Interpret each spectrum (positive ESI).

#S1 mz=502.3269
443.2539 100 C21H41NaO6P+ (C3H9N lost)
104.1071 26 C5H14NO+
445.2661 26
444.2549 25
146.9855 5
-> C24H50NNaO6P+; most likely C24H50NO6P as [M+Na]+. No structure assigned. Likely class: Glycerophospholipids. It comes off at 7.0 min.

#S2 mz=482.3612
184.0733 100 C5H15NO4P+
104.1079 92 C5H14NO+
480.3446 87
125.0005 49 C2H6O4P+
181.0263 33 C5H10O5P+
482.3584 26 C24H53NO6P+ precursor
240.0997 26 C8H19NO5P+
86.0965 18 C5H12N+
166.0634 13 C5H13NO3P+
185.0754 6
165.0894 5
105.1109 3
241.0980 3
365.2100 3
109.1000 3
339.2910 2
-> Probably LPC O-16:0, C24H52NO6P, as [M+H]+. It comes off at 7.0 min.

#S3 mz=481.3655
481.3654 100 C30H50NaO3+ precursor
203.1799 42 C15H23+
423.3575 38
441.3738 31 C30H49O2+ (HNaO lost)
163.1477 28 C12H19+
135.1169 21 C10H15+
229.1915 20
95.0858 20 C7H11+
177.1629 19
215.1792 18 C16H23+
221.1889 18 C13H26NaO+
109.1014 17 C8H13+
159.1168 16 C12H15+
201.1632 16 C15H21+
424.3659 15
217.1942 14
107.0864 13 C8H11+
133.1030 13
147.1161 13
165.0907 13 C10H13O2+
189.1627 13
161.1329 13 C12H17+
-> C30H50NaO3+; most likely C30H50O3 as [M+Na]+. No structure assigned. It comes off at 7.6 min.

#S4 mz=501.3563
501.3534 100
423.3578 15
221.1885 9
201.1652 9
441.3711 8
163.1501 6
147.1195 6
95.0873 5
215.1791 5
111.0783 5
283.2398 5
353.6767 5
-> Tentative composition C29H50NaO5+. A better scan would help confirm this. It comes off at 7.6 min.

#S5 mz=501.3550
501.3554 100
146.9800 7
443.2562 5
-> Ion formula C29H50NaO5+; adduct and structure open. This ion alone may not settle the call. It comes off at 7.1 min.

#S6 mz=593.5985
310.3115 100 C20H40NO+
311.3142 24
327.3373 20 C20H43N2O+
309.3271 18 C20H41N2+
328.3392 5
593.5945 4 C38H77N2O2+ precursor
282.2815 3
312.3170 3
338.3425 3
-> [M+H]+ of C38H76N2O2; probably CCCCCCCCCCCCCCCCCC(=O)NCCNC(=O)CCCCCCCCCCCCCCCCC or a near isomer. Likely class: Fatty Acyls. It comes off at 9.5 min.
Possible structures for C38H76N2O2 [M+H]+ (probability): 0.75 CCCCCCCCCCCCCCCCCC(=O)NCCNC(=O)CCCCCCCCCCCCCCCCC | 0.25 not listed

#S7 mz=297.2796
135.1171 100 C10H15+
107.0861 99 C8H11+
149.1324 77 C11H17+
121.1019 75 C9H13+
93.0703 70 C7H9+
95.0865 64 C7H11+
109.1024 50
83.0862 47 C6H11+
81.0708 45 C6H9+
97.0659 43 C6H9O+
97.1013 41 C7H13+
69.0707 31 C5H9+
111.1171 30 C8H15+
163.1495 28
247.2430 27 C18H31+ (CH6O2 lost)
79.0563 25
265.2527 21 C18H33O+ (CH4O lost)
111.0815 19 C7H11O+
123.1180 18 C9H15+
136.1208 16
191.1789 15
67.0566 15
-> C19H37O2+; most likely C19H36O2 as [M+H]+. No structure assigned. Likely class: Fatty Acyls. It comes off at 8.4 min.

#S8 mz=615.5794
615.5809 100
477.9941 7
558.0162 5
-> Ion formula C38H76N2NaO2+; adduct and structure open. This ion alone may not settle the call. It comes off at 9.3 min.

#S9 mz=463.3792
165.0911 100 C10H13O2+
205.1222 24 C13H17O2+
191.1062 18 C12H15O2+
203.1086 14
149.0947 12
177.0929 11
427.3605 9
166.0966 8
345.2789 8 C23H37O2+
399.3275 7 C27H43O2+ (C2H8O2 lost)
428.3596 6
203.1487 5
164.1127 5
190.0896 5
97.1005 5 C7H13+
217.1271 5
-> C29H51O4+; most likely C29H50O4 as [M+H]+. No structure assigned. Likely class: Prenol lipids. A better scan would help confirm this. It comes off at 8.5 min.
Possible structures for C29H50O4 [M+H]+ (probability): 0.20 Cc1c(C)c2c(c(C)c1O)CCC(C)(CCCC(C)CCCC(C)(O)CCCC(C)(C)O)O2 | 0.07 Cc1c(C)c2c(c(C)c1O)CCC(C)(CCCC(C)CC(O)CC(C)CCCC(C)(C)O)O2 | 0.73 not listed

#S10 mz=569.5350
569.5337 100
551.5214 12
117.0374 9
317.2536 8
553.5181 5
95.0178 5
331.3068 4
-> Reads as inorganic or metal-containing ion. A better scan would help confirm this. It comes off at 8.6 min.

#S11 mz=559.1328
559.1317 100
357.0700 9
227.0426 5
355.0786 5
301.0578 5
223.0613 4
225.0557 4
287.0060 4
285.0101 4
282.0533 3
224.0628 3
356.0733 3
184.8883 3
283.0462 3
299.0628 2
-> Reads as siloxane background ion. A better scan would help confirm this. It comes off at 8.7 min.

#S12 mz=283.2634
107.0863 100 C8H11+
83.0865 98 C6H11+
121.1017 94 C9H13+
135.1167 84 C10H15+
95.0861 83 C7H11+
93.0706 79 C7H9+
149.1328 73 C11H17+
81.0704 62 C6H9+
97.1014 60 C7H13+
97.0656 54 C6H9O+
111.0806 45 C7H11O+
69.0711 44
79.0556 43
109.1015 39 C8H13+
125.0960 34 C8H13O+
139.1119 32 C9H15O+
163.1491 30
247.2412 28
123.1177 22 C9H15+
85.1020 22 C6H13+
111.1174 20 C8H15+
177.1635 18
-> C18H35O2+; most likely C18H34O2 as [M+H]+. No structure assigned. Likely class: Fatty Acyls. It comes off at 7.5 min.

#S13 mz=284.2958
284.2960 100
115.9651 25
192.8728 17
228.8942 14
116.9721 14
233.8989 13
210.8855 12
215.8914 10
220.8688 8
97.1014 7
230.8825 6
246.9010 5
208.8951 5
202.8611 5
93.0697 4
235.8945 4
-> Reads as inorganic or metal-containing ion. It comes off at 8.8 min.

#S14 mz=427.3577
165.0913 100 C10H13O2+
149.0969 19 C10H13O+
163.1119 15 C11H15O+
205.1261 14
219.1383 13 C14H19O2+
166.0968 11
191.1092 11
177.0910 11 C11H13O2+
109.1032 9
175.1117 9 C12H15O+
425.2909 8
137.1007 8
203.1410 7
188.1228 6
203.1069 6 C13H15O2+
135.0806 6 C9H11O+
173.0921 6
231.1430 6
189.0904 5 C12H13O2+
201.1241 5
-> C29H47O2+; most likely C29H46O2 as [M+H]+. No structure assigned. Likely class: Prenol lipids. A better scan would help confirm this. It comes off at 8.5 min.
Possible structures for C29H46O2 [M+H]+ (probability): 0.30 CC(C)=CCCC(C)=CCCC(C)CCCC1(C)CCc2c(C)c(O)c(C)c(C)c2O1 | 0.05 CC(C)=CCCC(C)=CCCC(C)=CCCC(C)CCc1c(C)c(O)c(C)c(C)c1O | 0.65 not listed

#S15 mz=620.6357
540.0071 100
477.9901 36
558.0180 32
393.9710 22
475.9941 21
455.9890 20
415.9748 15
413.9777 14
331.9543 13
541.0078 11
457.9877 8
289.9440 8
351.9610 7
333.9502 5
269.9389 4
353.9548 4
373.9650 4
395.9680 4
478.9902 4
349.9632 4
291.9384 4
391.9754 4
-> Reads as inorganic or metal-containing ion. A better scan would help confirm this. It comes off at 9.9 min.

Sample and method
Species: Acinonyx jubatus
Instrument: maXis
Study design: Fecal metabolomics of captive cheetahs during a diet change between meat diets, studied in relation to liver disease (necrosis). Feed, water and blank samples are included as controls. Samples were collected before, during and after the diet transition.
Sample: treatment: diet change to new meat diet; time: DAY 12; method: C18 positive ESI maXis; health: healthy; material: feces
Study: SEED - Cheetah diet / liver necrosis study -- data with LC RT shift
